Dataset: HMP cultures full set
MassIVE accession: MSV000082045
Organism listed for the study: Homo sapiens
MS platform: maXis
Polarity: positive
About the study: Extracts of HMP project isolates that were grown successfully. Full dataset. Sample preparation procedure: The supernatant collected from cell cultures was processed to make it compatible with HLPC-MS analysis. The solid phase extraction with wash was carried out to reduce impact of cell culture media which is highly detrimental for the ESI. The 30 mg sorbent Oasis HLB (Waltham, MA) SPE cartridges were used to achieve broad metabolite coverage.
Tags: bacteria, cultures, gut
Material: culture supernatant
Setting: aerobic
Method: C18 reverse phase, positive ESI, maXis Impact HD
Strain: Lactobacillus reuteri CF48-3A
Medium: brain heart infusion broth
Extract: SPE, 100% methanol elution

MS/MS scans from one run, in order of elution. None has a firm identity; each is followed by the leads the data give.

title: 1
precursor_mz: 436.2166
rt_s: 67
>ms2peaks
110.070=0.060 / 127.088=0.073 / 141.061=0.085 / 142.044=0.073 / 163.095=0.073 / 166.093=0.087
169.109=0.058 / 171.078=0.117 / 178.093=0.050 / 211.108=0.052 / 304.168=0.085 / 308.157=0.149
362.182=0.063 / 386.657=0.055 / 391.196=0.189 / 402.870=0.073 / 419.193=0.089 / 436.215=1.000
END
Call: Tentative composition C18H31N5NaO6+. A better scan would help confirm this.
Peaks:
  m/z 436.215 precursor
  m/z 391.196 C17H28N4NaO5+ loss of CH3NO
  m/z 362.182 C17H24N5O4+ loss of CH7NaO2
  m/z 171.078 C10H12NaO+
  m/z 110.070 C5H8N3+

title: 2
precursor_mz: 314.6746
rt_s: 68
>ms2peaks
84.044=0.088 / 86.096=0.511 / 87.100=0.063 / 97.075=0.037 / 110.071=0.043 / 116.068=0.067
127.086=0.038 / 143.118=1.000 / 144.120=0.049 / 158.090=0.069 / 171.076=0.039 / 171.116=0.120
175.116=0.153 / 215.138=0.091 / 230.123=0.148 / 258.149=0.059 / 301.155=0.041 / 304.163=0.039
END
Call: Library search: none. No formula scored well. By mass alone: 86.096 C5H12N+. Often a marker: 86.096 (leucine or isoleucine immonium); isomers are possible.

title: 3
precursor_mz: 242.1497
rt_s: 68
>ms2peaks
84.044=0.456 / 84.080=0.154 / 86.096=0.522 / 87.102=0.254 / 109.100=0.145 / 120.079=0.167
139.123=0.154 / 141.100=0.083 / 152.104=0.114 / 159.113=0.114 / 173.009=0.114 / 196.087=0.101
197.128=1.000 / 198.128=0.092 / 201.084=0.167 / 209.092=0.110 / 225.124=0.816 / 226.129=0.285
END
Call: Tentatively CC(C)CC1NC(=O)C(CCC(N)=O)NC1=O or a related isomer (C11H19N3O3, [M+H]+). Likely class: Carboxylic acids and derivatives.
Ranked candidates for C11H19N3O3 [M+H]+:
  CC(C)CC1NC(=O)C(CCC(N)=O)NC1=O 0.65
  3-(5-butan-2-yl-3,6-dioxopiperazin-2-yl)propanamide, CCC(C)C1NC(=O)C(CCC(N)=O)NC1=O (in silico) 0.03
  other 0.32
Peaks:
  m/z 225.124 C11H17N2O3+ loss of NH3
  m/z 197.128 C10H17N2O2+ loss of CH3NO
  m/z 159.113 C7H15N2O2+ loss of C4H5NO
  m/z 139.123 C8H15N2+
  m/z 109.100 C8H13+
  m/z 86.096 C5H12N+
  m/z 84.080 C5H10N+
  m/z 84.044 C4H6NO+

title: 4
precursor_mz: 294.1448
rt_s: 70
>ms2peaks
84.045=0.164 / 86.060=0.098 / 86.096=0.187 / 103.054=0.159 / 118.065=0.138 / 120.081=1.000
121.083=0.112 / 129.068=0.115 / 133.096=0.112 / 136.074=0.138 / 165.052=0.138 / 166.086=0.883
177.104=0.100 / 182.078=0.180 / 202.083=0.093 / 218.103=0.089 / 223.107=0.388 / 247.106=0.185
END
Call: Tentative composition C14H20N3O4+. Likely class: Carboxylic acids and derivatives.
Ranked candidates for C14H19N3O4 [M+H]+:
  Ala-Gly-Phe, CC(N)C(=O)NCC(=O)NC(Cc1ccccc1)C(=O)O 0.15
  Gln-Phe, NC(=O)CCC(N)C(=O)NC(Cc1ccccc1)C(=O)O 0.06
  other 0.79
Peaks:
  m/z 247.106 C13H15N2O3+ loss of CH5NO
  m/z 223.107 C11H15N2O3+ loss of C3H5NO
  m/z 202.083 C7H12N3O4+ loss of C7H8
  m/z 166.086 C9H12NO2+
  m/z 165.052 C7H7N3O2+•
  m/z 136.074 C8H10NO+
  m/z 133.096 C5H13N2O2+
  m/z 120.081 C8H10N+
  m/z 118.065 C8H8N+
  m/z 103.054 C8H7+
  m/z 86.096 C5H12N+
  m/z 86.060 C4H8NO+
  m/z 84.045 C4H6NO+

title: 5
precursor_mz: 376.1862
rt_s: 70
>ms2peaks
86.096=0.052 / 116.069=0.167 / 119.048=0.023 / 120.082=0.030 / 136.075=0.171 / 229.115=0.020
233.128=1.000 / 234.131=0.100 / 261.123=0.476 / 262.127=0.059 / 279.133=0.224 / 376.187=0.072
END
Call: Likely Pro-Tyr-Pro, O=C(NC(Cc1ccc(O)cc1)C(=O)N1CCCC1C(=O)O)C1CCCN1 or a close isomer (C19H25N3O5, [M+H]+).
Ranked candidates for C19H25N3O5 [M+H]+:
  Pro-Tyr-Pro, O=C(NC(Cc1ccc(O)cc1)C(=O)N1CCCC1C(=O)O)C1CCCN1 0.73
  other 0.27
Peaks:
  m/z 376.187 precursor
  m/z 279.133 C14H19N2O4+ loss of C5H7NO
  m/z 261.123 C14H17N2O3+
  m/z 233.128 C13H17N2O2+
  m/z 136.075 C8H10NO+
  m/z 116.069 C5H10NO2+
  m/z 86.096 C5H12N+

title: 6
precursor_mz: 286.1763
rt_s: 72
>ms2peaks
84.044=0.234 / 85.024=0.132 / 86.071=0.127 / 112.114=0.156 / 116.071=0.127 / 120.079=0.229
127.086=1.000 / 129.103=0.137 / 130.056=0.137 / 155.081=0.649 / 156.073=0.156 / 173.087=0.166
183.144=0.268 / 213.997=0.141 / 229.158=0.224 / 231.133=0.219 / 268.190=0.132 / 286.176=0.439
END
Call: Tentative composition C13H24N3O4+.
Ranked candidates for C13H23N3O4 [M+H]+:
  Gly-Pro-Leu, CC(C)CC(NC(=O)C1CCCN1C(=O)CN)C(=O)O 0.19
  Gly-Pro-Ile, CCC(C)C(NC(=O)C1CCCN1C(=O)CN)C(=O)O 0.05
  other 0.76
Peaks:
  m/z 286.176 precursor
  m/z 231.133 C10H19N2O4+ loss of C3H5N
  m/z 155.081 C7H11N2O2+
  m/z 129.103 C6H13N2O+
  m/z 127.086 C6H11N2O+
  m/z 120.079 C8H10N+
  m/z 116.071 C5H10NO2+
  m/z 86.071 C3H8N3+
  m/z 84.044 C4H6NO+

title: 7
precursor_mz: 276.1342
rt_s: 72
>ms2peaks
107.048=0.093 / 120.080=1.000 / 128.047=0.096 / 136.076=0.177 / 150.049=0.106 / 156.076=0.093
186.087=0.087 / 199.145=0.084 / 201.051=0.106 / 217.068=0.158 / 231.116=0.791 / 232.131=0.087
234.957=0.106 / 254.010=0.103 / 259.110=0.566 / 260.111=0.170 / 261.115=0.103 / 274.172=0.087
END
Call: Likely formula C14H17N3O3 ([M+H]+, ion C14H18N3O3+).

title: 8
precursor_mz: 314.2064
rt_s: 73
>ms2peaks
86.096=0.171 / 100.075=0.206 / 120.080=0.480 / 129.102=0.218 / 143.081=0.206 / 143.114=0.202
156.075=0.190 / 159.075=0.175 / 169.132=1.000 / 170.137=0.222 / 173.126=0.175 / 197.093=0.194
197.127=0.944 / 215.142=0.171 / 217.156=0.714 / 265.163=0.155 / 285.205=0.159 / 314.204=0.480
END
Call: Tentative composition C15H28N3O4+.
Ranked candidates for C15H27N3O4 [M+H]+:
  Pro-Val-Val, CC(C)C(NC(=O)C(NC(=O)C1CCCN1)C(C)C)C(=O)O 0.19
  Val-Pro-Val, CC(C)C(N)C(=O)N1CCCC1C(=O)NC(C(=O)O)C(C)C 0.07
  other 0.74
Peaks:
  m/z 314.204 precursor
  m/z 217.156 C13H19N3+•
  m/z 215.142 C13H17N3+•
  m/z 197.127 C10H17N2O2+
  m/z 197.093 C9H13N2O3+
  m/z 169.132 C9H17N2O+
  m/z 159.075 C6H11N2O3+
  m/z 143.081 C6H11N2O2+
  m/z 129.102 C6H13N2O+
  m/z 120.080 C8H10N+
  m/z 100.075 C5H10NO+
  m/z 86.096 C5H12N+

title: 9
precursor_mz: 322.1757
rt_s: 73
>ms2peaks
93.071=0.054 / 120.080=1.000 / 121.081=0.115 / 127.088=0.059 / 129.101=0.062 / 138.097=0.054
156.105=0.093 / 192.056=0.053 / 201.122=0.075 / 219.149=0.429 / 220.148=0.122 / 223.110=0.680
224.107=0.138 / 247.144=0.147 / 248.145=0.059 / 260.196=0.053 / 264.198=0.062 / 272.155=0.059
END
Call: Likely Val-Phe-Gly, CC(C)C(N)C(=O)NC(Cc1ccccc1)C(=O)NCC(=O)O or a close isomer (C16H23N3O4, [M+H]+). Likely class: Polypeptides.
Ranked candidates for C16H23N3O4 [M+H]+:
  Val-Phe-Gly, CC(C)C(N)C(=O)NC(Cc1ccccc1)C(=O)NCC(=O)O 0.75
  other 0.25
Peaks:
  m/z 247.144 C14H19N2O2+ loss of C2H5NO2
  m/z 224.107 C15H14NO+ loss of CH10N2O3
  m/z 223.110 C14H13N3+•
  m/z 219.149 C13H19N2O+
  m/z 201.122 C9H17N2O3+
  m/z 129.101 C6H13N2O+
  m/z 120.080 C8H10N+

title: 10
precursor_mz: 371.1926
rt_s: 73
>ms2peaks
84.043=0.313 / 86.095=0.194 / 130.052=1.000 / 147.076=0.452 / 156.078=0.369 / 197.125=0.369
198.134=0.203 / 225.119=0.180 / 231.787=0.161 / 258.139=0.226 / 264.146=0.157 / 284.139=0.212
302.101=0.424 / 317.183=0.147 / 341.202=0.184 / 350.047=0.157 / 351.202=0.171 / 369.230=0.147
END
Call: Tentative composition C16H27N4O6+.
Peaks:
  m/z 264.146 C14H20N2O3+•
  m/z 225.119 C6H17N4O5+
  m/z 197.125 C5H17N4O4+
  m/z 147.076 C5H11N2O3+
  m/z 130.052 C8H6N2+•
  m/z 86.095 C5H12N+

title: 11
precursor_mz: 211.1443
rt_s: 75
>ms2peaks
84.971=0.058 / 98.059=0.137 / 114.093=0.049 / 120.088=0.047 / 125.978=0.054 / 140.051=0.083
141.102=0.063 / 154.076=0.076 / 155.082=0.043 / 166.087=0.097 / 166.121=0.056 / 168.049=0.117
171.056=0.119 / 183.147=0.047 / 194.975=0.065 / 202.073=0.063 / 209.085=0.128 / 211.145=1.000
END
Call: Likely formula C11H18N2O2 ([M+H]+, ion C11H19N2O2+).

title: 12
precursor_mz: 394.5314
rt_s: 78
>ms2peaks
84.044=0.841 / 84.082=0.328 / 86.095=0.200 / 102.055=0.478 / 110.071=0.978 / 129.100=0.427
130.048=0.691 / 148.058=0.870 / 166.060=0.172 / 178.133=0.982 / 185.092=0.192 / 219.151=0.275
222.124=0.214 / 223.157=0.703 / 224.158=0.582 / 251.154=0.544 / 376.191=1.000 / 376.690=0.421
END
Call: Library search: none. No formula scored well. By mass alone: 102.055 C4H8NO2+, 86.095 C5H12N+, 84.082 C5H10N+, 84.044 C4H6NO+. Often a marker: 86.095 (leucine or isoleucine immonium), 84.082 (lysine or pipecolate immonium), 84.044 (glutamate or glutamine fragment); isomers are possible.

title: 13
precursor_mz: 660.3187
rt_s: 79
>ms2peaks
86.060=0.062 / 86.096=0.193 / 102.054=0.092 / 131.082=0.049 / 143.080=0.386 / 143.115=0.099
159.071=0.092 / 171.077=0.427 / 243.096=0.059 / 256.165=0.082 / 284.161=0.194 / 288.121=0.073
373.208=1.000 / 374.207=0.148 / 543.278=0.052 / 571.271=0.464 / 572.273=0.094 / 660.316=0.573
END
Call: Tentative composition C27H46N7O12+.
Peaks:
  m/z 660.316 precursor
  m/z 571.271 C24H39N6O10+ loss of C3H7NO2
  m/z 543.278 C23H39N6O9+
  m/z 374.207 C20H28N3O4+
  m/z 256.165 C12H22N3O3+
  m/z 171.077 C7H11N2O3+
  m/z 131.082 C5H11N2O2+
  m/z 102.054 C4H8NO2+
  m/z 86.096 C5H12N+
  m/z 86.060 C4H8NO+

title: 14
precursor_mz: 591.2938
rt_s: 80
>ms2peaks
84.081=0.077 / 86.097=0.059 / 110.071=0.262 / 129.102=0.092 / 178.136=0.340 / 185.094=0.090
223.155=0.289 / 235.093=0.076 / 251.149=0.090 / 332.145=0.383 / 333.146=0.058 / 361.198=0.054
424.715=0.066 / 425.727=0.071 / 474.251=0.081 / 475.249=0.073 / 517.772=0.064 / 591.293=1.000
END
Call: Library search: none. No formula scored well. By mass alone: 129.102 C6H13N2O+, 86.097 C5H12N+, 84.081 C5H10N+. Often a marker: 86.097 (leucine or isoleucine immonium), 84.081 (lysine or pipecolate immonium); isomers are possible.

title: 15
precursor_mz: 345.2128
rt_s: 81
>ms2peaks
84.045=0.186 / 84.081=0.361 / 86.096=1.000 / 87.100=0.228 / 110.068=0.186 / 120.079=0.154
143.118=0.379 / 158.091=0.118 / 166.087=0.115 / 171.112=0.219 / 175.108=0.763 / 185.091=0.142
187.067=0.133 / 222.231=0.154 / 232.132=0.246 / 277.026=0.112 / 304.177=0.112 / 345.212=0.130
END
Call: Tentative composition C15H29N4O5+. A better scan would help confirm this.
Peaks:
  m/z 345.212 precursor
  m/z 232.132 C14H18NO2+
  m/z 185.091 C8H13N2O3+
  m/z 175.108 C7H15N2O3+
  m/z 171.112 C8H15N2O2+
  m/z 158.091 C6H12N3O2+
  m/z 143.118 C7H15N2O+
  m/z 86.096 C5H12N+
  m/z 84.081 C5H10N+
  m/z 84.045 C4H6NO+

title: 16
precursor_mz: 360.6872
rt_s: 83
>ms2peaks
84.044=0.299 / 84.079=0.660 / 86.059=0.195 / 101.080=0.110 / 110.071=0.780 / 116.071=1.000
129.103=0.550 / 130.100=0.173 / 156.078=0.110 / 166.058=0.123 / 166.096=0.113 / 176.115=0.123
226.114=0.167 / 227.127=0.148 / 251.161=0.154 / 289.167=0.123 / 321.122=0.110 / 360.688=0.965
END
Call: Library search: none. No formula scored well. By mass alone: 129.103 C6H13N2O+, 116.071 C5H10NO2+, 86.059 C4H8NO+, 84.044 C4H6NO+. Often a marker: 84.044 (glutamate or glutamine fragment); isomers are possible.

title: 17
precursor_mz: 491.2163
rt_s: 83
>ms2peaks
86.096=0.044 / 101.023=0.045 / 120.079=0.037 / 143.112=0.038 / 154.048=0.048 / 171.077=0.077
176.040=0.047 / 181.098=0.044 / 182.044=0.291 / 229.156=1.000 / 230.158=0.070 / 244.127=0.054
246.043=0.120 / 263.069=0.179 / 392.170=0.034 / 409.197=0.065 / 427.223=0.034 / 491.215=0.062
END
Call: Likely formula C20H34N4O8S ([M+H]+, ion C20H35N4O8S+). Likely class: Polypeptides.
Peaks:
  m/z 491.215 precursor
  m/z 246.043 C9H12NO5S+
  m/z 229.156 C11H21N2O3+
  m/z 182.044 C8H8NO4+
  m/z 101.023 C4H5O3+
  m/z 86.096 C5H12N+

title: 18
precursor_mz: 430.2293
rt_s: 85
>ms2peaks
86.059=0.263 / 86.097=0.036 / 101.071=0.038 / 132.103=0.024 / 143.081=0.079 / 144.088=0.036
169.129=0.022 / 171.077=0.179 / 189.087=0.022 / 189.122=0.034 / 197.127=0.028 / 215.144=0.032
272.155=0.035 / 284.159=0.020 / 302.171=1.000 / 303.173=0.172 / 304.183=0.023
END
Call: Likely formula C18H31N5O7 ([M+H]+, ion C18H32N5O7+). Likely class: Carboxylic acids and derivatives. A better scan would help confirm this.
Ranked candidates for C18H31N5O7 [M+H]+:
  CC(C)CC(NC(=O)CN)C(=O)N1CC(O)CC1C(=O)NCC(=O)NC(C)C(=O)O (in silico) 0.08
  CCC(C)C(NC(=O)CN)C(=O)N1CC(O)CC1C(=O)NCC(=O)NC(C)C(=O)O (in silico) 0.03
  other 0.89
Peaks:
  m/z 302.171 C13H24N3O5+
  m/z 171.077 C7H11N2O3+
  m/z 143.081 C6H11N2O2+
  m/z 86.059 C4H8NO+

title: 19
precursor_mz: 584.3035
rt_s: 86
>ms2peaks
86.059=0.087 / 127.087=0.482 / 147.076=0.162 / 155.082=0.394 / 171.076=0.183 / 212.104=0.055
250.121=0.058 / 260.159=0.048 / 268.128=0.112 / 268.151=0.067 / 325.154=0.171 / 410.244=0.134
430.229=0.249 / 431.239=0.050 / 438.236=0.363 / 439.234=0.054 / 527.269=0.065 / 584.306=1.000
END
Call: Likely formula C25H41N7O9 ([M+H]+, ion C25H42N7O9+).
Peaks:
  m/z 584.306 precursor
  m/z 527.269 C24H39N4O9+ loss of CH3N3
  m/z 430.229 C18H32N5O7+
  m/z 260.159 C11H22N3O4+
  m/z 250.121 C17H16NO+
  m/z 171.076 C7H11N2O3+
  m/z 155.082 C7H11N2O2+
  m/z 147.076 C5H11N2O3+
  m/z 127.087 C6H11N2O+
  m/z 86.059 C4H8NO+

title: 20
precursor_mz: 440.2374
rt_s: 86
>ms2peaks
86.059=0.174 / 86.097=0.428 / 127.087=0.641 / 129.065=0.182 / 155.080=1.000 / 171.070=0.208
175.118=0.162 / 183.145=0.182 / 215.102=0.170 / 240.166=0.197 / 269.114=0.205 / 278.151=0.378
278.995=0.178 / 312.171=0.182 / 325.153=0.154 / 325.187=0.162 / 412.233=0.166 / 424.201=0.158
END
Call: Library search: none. No formula scored well. By mass alone: 129.065 C5H9N2O2+, 127.087 C6H11N2O+, 86.097 C5H12N+, 86.059 C4H8NO+. Often a marker: 86.097 (leucine or isoleucine immonium); isomers are possible.

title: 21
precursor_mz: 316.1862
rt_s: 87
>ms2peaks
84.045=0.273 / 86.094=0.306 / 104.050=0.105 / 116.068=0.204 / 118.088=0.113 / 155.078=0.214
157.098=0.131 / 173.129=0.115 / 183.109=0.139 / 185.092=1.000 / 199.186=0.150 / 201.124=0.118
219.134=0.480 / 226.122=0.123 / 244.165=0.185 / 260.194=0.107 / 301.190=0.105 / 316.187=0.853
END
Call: Tentative composition C14H26N3O5+.
Ranked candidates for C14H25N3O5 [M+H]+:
  Pro-Ser-Ile, CCC(C)C(NC(=O)C(CO)NC(=O)C1CCCN1)C(=O)O 0.06
  Leu-Ser-Pro, CC(C)CC(N)C(=O)NC(CO)C(=O)N1CCCC1C(=O)O 0.05
  other 0.89
Peaks:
  m/z 316.187 precursor
  m/z 244.165 C11H22N3O3+ loss of C3H4O2
  m/z 219.134 C9H19N2O4+ loss of C5H7NO
  m/z 201.124 C9H17N2O3+
  m/z 185.092 C8H13N2O3+
  m/z 173.129 C8H17N2O2+
  m/z 104.050 C7H6N+
  m/z 84.045 C4H6NO+

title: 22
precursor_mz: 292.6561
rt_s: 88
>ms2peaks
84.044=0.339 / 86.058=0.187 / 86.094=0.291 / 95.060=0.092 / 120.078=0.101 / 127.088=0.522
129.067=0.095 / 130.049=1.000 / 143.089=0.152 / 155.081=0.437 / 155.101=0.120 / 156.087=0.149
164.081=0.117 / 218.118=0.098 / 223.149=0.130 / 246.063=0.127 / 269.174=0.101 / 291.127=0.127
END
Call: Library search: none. No formula scored well. By mass alone: 84.044 C4H6NO+. Often a marker: 84.044 (glutamate or glutamine fragment); isomers are possible.

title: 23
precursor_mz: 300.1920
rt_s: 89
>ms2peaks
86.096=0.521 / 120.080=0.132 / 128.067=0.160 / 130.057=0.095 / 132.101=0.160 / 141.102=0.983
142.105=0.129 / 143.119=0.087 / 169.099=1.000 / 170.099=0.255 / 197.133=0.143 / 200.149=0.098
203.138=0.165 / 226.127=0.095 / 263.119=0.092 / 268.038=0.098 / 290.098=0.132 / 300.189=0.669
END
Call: Tentative composition C14H26N3O4+. Likely class: Carboxylic acids and derivatives.
Ranked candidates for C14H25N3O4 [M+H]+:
  Pro-Ala-Ile, CCC(C)C(NC(=O)C(C)NC(=O)C1CCCN1)C(=O)O 0.20
  other 0.80
Peaks:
  m/z 300.189 precursor
  m/z 203.138 C9H19N2O3+ loss of C5H7NO
  m/z 141.102 C7H13N2O+
  m/z 132.101 C6H14NO2+
  m/z 120.080 C8H10N+
  m/z 86.096 C5H12N+

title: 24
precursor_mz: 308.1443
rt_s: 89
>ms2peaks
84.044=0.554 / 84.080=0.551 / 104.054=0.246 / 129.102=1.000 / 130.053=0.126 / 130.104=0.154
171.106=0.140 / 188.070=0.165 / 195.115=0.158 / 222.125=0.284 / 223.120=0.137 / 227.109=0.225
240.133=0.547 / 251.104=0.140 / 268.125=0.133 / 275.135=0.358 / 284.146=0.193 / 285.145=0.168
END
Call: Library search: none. Ranked ion formulas (unconfirmed): C11H22N3O7+ (score 0.08, explains 58%). By mass alone: 84.080 C5H10N+, 84.044 C4H6NO+. Often a marker: 84.080 (lysine or pipecolate immonium), 84.044 (glutamate or glutamine fragment); isomers are possible.

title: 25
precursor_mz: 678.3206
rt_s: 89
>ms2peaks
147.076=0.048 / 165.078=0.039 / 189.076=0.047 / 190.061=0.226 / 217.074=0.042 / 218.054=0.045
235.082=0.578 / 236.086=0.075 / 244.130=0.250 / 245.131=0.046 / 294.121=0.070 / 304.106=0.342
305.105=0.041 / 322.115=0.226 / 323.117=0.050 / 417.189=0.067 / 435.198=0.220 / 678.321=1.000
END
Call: Tentative composition C29H44N9O10+.
Peaks:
  m/z 678.321 precursor
  m/z 235.082 C10H11N4O3+
  m/z 217.074 C15H9N2+
  m/z 190.061 C9H8N3O2+
  m/z 147.076 C5H11N2O3+
